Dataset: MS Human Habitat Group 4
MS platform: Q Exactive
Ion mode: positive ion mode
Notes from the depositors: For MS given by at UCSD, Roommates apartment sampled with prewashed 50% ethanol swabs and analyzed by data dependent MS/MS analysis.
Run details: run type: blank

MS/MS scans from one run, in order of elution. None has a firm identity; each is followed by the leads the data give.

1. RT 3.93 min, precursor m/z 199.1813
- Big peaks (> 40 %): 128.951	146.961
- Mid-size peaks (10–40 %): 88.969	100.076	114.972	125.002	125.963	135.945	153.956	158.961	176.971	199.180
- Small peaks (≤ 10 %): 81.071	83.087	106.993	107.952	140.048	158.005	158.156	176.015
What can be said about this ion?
Tentative composition C11H23N2O+. The call may need more than this one scan. Much of the strong signal is not assigned to this ion.

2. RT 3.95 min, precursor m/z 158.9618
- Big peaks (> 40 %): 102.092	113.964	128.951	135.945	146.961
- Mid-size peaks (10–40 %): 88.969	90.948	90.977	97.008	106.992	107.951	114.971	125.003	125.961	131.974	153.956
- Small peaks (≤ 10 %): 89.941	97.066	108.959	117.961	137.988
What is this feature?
Reads as inorganic or metal-containing ion.

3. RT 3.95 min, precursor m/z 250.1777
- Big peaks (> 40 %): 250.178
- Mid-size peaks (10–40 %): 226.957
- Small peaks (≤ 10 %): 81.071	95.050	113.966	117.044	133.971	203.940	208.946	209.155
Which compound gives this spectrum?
Ion formula C13H25NNaO2+; adduct and structure open. Another ion of the same compound would help confirm this.
